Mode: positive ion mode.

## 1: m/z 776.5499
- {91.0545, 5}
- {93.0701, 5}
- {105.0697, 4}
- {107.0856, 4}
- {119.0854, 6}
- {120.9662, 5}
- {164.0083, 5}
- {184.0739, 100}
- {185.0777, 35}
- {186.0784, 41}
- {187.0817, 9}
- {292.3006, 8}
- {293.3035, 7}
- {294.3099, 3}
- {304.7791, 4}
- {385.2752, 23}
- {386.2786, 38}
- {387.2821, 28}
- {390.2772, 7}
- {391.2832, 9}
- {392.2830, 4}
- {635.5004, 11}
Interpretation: Tentatively the lipid PE 40:6 (C45H78NO8P, [M+H-H2O]+). The selected precursor is its M+2 isotope peak. Estimated probability 0.65. It comes off at 20.1 min.

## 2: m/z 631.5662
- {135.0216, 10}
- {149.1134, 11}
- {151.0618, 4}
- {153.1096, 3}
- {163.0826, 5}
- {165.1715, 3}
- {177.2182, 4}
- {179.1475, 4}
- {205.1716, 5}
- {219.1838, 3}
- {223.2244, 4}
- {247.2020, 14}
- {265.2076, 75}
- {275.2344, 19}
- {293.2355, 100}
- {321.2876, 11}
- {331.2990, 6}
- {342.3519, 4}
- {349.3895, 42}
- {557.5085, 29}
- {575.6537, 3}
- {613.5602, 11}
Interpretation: Composition C41H75O4+; not identified further. This scan alone may not settle the call. Some main peaks are unassigned, so the spectrum may be mixed. It comes off at 19.0 min.

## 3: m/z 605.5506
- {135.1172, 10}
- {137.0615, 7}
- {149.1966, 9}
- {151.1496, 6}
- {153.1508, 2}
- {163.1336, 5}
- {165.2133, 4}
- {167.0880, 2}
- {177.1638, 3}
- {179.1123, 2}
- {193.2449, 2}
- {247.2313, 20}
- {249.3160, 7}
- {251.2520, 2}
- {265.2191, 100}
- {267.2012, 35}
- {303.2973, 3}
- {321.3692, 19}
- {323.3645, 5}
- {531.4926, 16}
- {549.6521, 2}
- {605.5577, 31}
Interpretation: Best ion formula, uncertain: C39H73O4+. Some main peaks are unassigned, so the spectrum may be mixed. It comes off at 18.9 min.

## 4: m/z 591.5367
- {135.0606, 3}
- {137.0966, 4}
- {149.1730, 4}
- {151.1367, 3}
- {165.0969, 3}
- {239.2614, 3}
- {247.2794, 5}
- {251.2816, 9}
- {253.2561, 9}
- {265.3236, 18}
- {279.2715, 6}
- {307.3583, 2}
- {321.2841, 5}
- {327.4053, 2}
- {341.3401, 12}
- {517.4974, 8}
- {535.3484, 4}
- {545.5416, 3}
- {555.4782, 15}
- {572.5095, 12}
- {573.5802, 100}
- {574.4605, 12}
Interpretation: Composition C38H71O4+; not identified further. This scan alone may not settle the call. Some main peaks are unassigned, so the spectrum may be mixed. It comes off at 18.3 min.

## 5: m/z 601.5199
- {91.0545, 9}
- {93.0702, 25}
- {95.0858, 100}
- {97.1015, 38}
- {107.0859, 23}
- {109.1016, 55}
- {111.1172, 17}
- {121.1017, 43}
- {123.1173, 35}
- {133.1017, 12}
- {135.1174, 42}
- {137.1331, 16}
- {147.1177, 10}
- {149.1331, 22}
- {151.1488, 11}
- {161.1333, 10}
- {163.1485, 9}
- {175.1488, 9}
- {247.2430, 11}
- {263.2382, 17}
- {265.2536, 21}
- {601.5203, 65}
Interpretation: Likely formula C39H70O5 ([M+H-H2O]+, ion C39H69O4+). Estimated probability 0.84. It comes off at 20.0 min.
Peak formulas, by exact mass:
601.5203: C39H69O4+ (precursor)
265.2536: C18H33O+
263.2382: C18H31O+
247.2430: C18H31+
175.1488: C13H19+
163.1485: C12H19+
161.1333: C12H17+
151.1488: C11H19+
149.1331: C11H17+
147.1177: C11H15+
137.1331: C10H17+
135.1174: C10H15+
133.1017: C10H13+
123.1173: C9H15+
121.1017: C9H13+
111.1172: C8H15+
109.1016: C8H13+
107.0859: C8H11+
97.1015: C7H13+
95.0858: C7H11+
93.0702: C7H9+
91.0545: C7H7+

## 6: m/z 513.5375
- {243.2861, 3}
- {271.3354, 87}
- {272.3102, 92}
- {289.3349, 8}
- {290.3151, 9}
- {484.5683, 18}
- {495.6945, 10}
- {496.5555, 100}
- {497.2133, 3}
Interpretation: Reads as inorganic or metal-containing ion. This scan alone may not settle the call. Estimated probability 0.78. It comes off at 20.2 min.

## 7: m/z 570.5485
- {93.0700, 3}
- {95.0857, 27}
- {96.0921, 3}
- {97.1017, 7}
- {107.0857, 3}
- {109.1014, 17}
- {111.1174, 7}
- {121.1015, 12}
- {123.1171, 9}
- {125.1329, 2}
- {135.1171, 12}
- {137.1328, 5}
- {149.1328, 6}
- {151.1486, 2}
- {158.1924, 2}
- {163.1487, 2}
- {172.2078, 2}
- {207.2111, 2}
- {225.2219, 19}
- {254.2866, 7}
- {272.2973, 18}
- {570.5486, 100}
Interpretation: Best ion formula, uncertain: C35H72NO4+. This scan alone may not settle the call. Estimated probability 0.77. It comes off at 20.2 min.
Peak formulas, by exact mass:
570.5486: C35H72NO4+ (precursor)
225.2219: C15H29O+
207.2111: C15H27+
163.1487: C12H19+
151.1486: C11H19+
149.1328: C11H17+
137.1328: C10H17+
135.1171: C10H15+
125.1329: C9H17+
123.1171: C9H15+
121.1015: C9H13+
111.1174: C8H15+
109.1014: C8H13+
107.0857: C8H11+
97.1017: C7H13+
95.0857: C7H11+
93.0700: C7H9+

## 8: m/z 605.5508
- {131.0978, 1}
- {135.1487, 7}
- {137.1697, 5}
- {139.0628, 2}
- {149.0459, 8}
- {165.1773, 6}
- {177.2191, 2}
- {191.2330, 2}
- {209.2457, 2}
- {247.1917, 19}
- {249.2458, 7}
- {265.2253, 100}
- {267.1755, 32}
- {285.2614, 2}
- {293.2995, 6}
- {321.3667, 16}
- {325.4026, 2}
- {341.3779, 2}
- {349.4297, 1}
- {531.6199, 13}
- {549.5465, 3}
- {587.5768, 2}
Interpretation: Composition C39H73O4+; not identified further. This scan alone may not settle the call. Some main peaks are unassigned, so the spectrum may be mixed. It comes off at 19.1 min.

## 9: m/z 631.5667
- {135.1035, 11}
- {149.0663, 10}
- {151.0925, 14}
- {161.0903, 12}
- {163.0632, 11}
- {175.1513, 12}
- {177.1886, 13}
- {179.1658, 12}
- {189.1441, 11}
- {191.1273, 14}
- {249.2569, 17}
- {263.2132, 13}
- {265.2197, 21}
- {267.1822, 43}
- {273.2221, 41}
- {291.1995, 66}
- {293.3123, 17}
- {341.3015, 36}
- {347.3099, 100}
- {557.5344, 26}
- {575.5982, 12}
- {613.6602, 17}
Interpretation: Composition C41H75O4+; not identified further. This scan alone may not settle the call. Some main peaks are unassigned, so the spectrum may be mixed. It comes off at 19.4 min.

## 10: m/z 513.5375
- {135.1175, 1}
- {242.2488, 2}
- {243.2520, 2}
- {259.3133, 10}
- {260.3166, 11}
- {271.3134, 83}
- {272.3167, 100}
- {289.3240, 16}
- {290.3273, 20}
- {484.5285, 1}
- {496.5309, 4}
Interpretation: Reads as inorganic or metal-containing ion. This scan alone may not settle the call. Estimated probability 0.78. It comes off at 20.2 min.

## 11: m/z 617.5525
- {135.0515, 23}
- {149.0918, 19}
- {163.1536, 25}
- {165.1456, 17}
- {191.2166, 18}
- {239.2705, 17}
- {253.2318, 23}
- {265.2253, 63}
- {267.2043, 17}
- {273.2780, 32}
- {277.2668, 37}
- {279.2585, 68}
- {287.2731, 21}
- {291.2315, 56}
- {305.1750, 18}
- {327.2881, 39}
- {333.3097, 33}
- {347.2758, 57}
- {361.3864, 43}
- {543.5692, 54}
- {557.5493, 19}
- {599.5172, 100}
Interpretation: Best ion formula, uncertain: C40H73O4+. Some main peaks are unassigned, so the spectrum may be mixed. It comes off at 18.4 min.

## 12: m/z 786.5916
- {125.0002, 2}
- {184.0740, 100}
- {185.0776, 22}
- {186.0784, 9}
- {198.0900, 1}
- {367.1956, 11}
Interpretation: Tentatively the lipid PC 36:3 (C44H82NO8P, [M+H]+). The selected precursor is its M+2 isotope peak. Estimated probability 0.52. It comes off at 20.0 min.

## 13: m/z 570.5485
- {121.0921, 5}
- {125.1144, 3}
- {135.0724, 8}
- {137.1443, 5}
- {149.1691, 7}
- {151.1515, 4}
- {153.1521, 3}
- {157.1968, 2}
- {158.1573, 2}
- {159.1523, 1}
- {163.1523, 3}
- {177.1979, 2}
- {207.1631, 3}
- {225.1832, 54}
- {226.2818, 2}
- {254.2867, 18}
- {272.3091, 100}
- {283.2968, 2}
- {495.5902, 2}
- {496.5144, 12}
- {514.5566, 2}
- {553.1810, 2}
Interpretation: Best ion formula, uncertain: C35H72NO4+. This scan alone may not settle the call. Some main peaks are unassigned, so the spectrum may be mixed. It comes off at 20.2 min.

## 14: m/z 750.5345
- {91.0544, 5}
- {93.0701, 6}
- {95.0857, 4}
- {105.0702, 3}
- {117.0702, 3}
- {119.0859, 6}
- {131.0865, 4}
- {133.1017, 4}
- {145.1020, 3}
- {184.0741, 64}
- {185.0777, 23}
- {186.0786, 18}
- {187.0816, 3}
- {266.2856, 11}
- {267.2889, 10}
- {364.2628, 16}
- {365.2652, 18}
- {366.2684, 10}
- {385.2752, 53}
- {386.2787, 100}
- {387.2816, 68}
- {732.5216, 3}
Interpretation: Fragments with one fitting formula: 119.0859 C9H11+, 93.0701 C7H9+, 91.0544 C7H7+. It comes off at 20.0 min.

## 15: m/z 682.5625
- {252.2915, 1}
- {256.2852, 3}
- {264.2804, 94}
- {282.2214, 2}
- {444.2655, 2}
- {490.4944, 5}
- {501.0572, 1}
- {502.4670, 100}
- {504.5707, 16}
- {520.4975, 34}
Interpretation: Composition C40H76NO7+; not identified further. This scan alone may not settle the call. It comes off at 19.4 min.

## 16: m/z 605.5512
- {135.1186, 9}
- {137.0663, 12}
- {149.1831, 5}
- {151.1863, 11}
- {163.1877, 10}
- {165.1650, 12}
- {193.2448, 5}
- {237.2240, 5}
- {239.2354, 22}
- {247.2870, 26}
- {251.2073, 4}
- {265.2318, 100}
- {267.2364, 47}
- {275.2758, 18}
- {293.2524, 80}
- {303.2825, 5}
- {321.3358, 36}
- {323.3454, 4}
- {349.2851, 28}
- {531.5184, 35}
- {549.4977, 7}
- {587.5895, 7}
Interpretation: Best ion formula, uncertain: C39H73O4+. Some main peaks are unassigned, so the spectrum may be mixed. It comes off at 18.8 min.

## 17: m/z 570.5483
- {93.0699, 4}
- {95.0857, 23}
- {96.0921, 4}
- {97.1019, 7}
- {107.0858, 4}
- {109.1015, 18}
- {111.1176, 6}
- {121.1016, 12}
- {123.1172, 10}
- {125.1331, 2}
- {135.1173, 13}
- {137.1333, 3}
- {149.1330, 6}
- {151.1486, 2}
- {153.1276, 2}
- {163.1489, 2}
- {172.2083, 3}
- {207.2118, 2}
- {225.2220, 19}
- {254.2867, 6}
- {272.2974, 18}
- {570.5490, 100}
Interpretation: Best ion formula, uncertain: C35H72NO4+. This scan alone may not settle the call. Estimated probability 0.79. It comes off at 20.4 min.
Peak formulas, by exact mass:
570.5490: C35H72NO4+ (precursor)
225.2220: C15H29O+
207.2118: C15H27+
163.1489: C12H19+
153.1276: C10H17O+
151.1486: C11H19+
149.1330: C11H17+
137.1333: C10H17+
135.1173: C10H15+
125.1331: C9H17+
123.1172: C9H15+
121.1016: C9H13+
111.1176: C8H15+
109.1015: C8H13+
107.0858: C8H11+
97.1019: C7H13+
95.0857: C7H11+
93.0699: C7H9+

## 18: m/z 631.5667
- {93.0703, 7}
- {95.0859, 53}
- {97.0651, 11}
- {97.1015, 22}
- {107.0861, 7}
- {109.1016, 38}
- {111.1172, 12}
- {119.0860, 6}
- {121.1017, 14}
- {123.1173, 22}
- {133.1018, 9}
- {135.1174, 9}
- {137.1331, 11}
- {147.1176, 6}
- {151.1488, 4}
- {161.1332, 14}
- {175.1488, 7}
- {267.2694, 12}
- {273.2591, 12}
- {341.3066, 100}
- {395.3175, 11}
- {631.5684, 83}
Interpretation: Likely formula C41H76O5 ([M+H-H2O]+, ion C41H75O4+). Likely class: Glycerolipids. Estimated probability 0.91. It comes off at 19.7 min.
Peak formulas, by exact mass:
631.5684: C41H75O4+ (precursor)
395.3175: C24H43O4+
341.3066: C21H41O3+
273.2591: C20H33+
267.2694: C18H35O+
175.1488: C13H19+
161.1332: C12H17+
147.1176: C11H15+
137.1331: C10H17+
135.1174: C10H15+
133.1018: C10H13+
123.1173: C9H15+
121.1017: C9H13+
119.0860: C9H11+
111.1172: C8H15+
109.1016: C8H13+
107.0861: C8H11+
97.1015: C7H13+
97.0651: C6H9O+
95.0859: C7H11+
93.0703: C7H9+

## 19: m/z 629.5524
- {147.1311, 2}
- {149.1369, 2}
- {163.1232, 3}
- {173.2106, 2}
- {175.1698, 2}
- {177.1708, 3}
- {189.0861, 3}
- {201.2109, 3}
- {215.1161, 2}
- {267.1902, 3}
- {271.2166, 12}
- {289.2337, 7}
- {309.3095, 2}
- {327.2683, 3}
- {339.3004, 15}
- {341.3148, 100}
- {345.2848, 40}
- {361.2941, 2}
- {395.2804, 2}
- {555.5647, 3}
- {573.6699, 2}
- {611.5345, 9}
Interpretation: Best ion formula, uncertain: C41H73O4+. This scan alone may not settle the call. Some main peaks are unassigned, so the spectrum may be mixed. It comes off at 18.4 min.

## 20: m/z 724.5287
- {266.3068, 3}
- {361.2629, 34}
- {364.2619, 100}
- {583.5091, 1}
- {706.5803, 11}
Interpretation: Best ion formula, uncertain: C41H75NO7P+. Likely class: Glycerophospholipids. Estimated probability 0.86. It comes off at 20.6 min.
Peak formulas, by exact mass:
364.2619: C18H39NO4P+
361.2629: C22H35NO3+•

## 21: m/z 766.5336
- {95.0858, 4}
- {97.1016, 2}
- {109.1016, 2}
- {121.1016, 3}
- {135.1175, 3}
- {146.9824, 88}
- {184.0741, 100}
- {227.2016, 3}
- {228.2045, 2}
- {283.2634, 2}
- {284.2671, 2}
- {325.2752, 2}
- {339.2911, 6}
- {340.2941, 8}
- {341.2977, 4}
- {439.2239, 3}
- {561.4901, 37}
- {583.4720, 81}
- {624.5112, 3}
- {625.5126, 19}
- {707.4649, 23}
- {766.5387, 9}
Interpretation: Mass differences fit C2H8NO4P to 625.5126. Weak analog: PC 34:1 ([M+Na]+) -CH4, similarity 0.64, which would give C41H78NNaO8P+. It comes off at 18.4 min.

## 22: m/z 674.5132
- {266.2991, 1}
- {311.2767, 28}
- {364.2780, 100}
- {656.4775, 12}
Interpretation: Best ion formula, uncertain: C37H73NO7P+. This scan alone may not settle the call. Estimated probability 0.77. It comes off at 20.5 min.
Peak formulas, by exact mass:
656.4775: C37H69O7P+•

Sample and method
Source: Homo sapiens
Instrument: LTQ Orbitrap Velos
Sample: material: cells; treatment: mock infection; time: 24 h; strain: HEK293T-ACE2
Dataset: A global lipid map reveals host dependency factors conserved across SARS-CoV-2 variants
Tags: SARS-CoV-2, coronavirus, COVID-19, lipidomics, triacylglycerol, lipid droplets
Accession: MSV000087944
